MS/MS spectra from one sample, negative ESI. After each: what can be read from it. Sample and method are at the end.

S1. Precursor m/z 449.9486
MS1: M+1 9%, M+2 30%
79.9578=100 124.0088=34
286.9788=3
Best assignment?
Likely inorganic or metal-containing ion. (p = 0.80). Retention time: 11.0 min. Collision energy 53.

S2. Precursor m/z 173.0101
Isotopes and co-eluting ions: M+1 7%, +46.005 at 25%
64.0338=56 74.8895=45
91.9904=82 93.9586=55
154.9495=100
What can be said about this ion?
Likely inorganic or metal-containing ion. A better scan would help confirm this. (p = 0.78). Retention time: 10.6 min. Collision energy 53.

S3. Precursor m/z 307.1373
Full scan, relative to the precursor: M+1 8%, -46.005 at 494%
88.0411=100[C3H6NO2-] 89.3032=4
110.2488=2 112.1918=3
116.7542=2 118.5458=2
123.1745=2 130.0636=9
202.3249=3 258.3538=3
Best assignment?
Tentative composition C9H19N6O6-. This ion alone may not settle the call. (p = 0.80). Retention time: 11.2 min. Collision energy 53.

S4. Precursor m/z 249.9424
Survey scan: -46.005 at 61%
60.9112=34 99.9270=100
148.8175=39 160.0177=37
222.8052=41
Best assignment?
Likely inorganic or metal-containing ion. (p = 0.65). Retention time: 10.3 min. Collision energy 53.

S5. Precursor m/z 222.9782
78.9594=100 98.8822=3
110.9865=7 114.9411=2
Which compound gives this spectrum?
Likely inorganic or metal-containing ion. (p = 0.65). Retention time: 11.3 min. Collision energy 53.

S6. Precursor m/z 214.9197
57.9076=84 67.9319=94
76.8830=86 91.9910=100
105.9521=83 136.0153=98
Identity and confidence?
Likely inorganic or metal-containing ion. (p = 0.65). Retention time: 10.8 min. Collision energy 53.

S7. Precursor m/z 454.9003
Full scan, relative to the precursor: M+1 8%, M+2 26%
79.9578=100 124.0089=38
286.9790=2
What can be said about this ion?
Likely inorganic or metal-containing ion. (p = 0.65). Retention time: 11.0 min. Collision energy 53.

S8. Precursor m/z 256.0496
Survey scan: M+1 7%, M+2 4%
79.9578=100 80.9657=12[HO3S- (C7H13NO4 lost)]
124.0088=39 166.0194=3
256.0492=6[precursor]
What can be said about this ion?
Likely formula C7H15NO7S ([M-H]-, ion C7H14NO7S-). (p = 0.89). Retention time: 11.2 min. Collision energy 53.
Candidates for C7H15NO7S [M-H]-, with the chance of each: O=CC(O)C(O)C(O)CNCCS(=O)(=O)O (in silico) 0.07; O=S(=O)(O)CCNC1OC(CO)C(O)C1O (in silico) 0.03; other 0.90

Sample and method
Species: Mus musculus
Instrument: Thermo Q Exactive Orbitrap
Time: 4 h after injection
Material: duodenum intestinal content
Treatment: vehicle (saline)
This injection: treatment group: Vehicle; sample source: Intestinal content; chromatography: HILIC; Merck SeQuant ZIC-HILIC (150 x 2.1 mm, 5 µm)
Dataset: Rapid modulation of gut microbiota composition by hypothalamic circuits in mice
